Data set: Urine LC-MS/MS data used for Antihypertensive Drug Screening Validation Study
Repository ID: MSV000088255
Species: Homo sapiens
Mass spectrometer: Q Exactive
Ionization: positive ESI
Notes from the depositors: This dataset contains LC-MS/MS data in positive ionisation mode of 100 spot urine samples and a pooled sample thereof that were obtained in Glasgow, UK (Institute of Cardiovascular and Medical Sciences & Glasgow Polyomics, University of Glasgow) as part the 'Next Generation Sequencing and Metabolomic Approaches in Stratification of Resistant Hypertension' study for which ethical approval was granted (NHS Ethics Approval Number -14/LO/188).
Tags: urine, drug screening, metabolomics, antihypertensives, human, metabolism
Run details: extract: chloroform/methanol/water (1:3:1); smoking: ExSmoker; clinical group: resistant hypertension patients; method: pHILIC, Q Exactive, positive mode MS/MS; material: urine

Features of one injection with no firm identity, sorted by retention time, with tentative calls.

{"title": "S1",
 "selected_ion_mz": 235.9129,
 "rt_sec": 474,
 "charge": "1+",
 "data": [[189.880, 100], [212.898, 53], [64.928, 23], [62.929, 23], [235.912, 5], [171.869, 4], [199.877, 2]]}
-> Reads as inorganic or metal-containing ion.

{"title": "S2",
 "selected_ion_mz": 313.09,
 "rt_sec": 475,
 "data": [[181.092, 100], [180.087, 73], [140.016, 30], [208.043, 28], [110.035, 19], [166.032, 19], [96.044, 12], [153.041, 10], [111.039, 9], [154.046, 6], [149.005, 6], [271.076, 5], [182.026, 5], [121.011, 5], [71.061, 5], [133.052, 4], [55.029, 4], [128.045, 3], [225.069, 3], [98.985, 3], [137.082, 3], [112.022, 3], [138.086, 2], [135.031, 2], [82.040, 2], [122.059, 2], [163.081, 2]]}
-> Small ions: 110.035 C4H4N3O+, 96.044 C5H6NO+.

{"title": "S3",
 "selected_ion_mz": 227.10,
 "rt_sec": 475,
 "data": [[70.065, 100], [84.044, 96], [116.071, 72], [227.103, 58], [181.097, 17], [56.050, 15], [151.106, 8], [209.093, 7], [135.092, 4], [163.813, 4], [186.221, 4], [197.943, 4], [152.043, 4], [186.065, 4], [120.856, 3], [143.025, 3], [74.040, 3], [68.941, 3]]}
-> Small ions: 116.071 C5H10NO2+, 84.044 C4H6NO+, 70.065 C4H8N+, 56.050 C3H6N+. Often a marker: 84.044 (glutamate or glutamine fragment), 70.065 (proline immonium); isomers are possible.

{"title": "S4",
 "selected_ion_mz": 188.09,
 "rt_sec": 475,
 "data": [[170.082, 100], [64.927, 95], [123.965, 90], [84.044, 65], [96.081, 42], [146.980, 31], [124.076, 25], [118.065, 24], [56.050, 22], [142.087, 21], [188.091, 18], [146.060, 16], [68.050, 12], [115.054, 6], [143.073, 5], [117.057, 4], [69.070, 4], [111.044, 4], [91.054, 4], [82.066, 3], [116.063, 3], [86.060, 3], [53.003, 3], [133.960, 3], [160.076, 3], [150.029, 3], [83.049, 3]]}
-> Small ions: 96.081 C6H10N+, 84.044 C4H6NO+, 68.050 C4H6N+, 56.050 C3H6N+. Often a marker: 84.044 (glutamate or glutamine fragment); isomers are possible.

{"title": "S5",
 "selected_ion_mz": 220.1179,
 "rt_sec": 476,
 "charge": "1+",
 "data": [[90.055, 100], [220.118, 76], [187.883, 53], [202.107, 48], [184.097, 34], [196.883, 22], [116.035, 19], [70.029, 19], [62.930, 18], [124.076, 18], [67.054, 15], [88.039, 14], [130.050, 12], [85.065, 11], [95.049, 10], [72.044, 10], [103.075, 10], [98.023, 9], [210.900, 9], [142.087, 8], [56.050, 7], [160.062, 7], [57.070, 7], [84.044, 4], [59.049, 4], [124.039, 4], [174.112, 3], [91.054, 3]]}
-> Small ions: 160.062 C7H6N5+, 142.087 C7H12NO2+, 130.050 C5H8NO3+, 116.035 C4H6NO3+, 103.075 C5H11O2+, 90.055 C3H8NO2+, 88.039 C3H6NO2+, 85.065 C5H9O+, 72.044 C3H6NO+, 70.029 C3H4NO+, 67.054 C5H7+, 57.070 C4H9+, 56.050 C3H6N+.

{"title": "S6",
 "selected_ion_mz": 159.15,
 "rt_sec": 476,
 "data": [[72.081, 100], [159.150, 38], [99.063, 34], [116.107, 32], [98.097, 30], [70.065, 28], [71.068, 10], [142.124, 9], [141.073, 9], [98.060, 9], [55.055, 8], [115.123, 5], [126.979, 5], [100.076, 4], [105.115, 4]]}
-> Small ions: 116.107 C6H14NO+, 115.123 C6H15N2+, 98.097 C6H12N+, 72.081 C4H10N+, 70.065 C4H8N+, 55.055 C4H7+. Often a marker: 70.065 (proline immonium); isomers are possible.

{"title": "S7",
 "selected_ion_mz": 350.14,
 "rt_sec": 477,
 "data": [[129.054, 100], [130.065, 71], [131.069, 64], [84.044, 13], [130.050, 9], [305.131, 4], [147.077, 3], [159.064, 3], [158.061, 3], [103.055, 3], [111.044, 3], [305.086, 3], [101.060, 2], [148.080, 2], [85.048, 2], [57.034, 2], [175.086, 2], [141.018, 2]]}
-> Small ions: 130.065 C9H8N+, 130.050 C5H8NO3+, 129.054 C6H9O3+, 84.044 C4H6NO+. Often a marker: 130.065 (indole methylene); isomers are possible.

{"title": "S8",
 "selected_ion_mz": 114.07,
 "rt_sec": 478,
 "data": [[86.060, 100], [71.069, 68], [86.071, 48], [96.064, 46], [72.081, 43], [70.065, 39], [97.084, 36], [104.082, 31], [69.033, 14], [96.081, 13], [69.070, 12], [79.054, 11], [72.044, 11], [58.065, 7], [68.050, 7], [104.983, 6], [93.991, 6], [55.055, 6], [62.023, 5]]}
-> No confident match or formula.
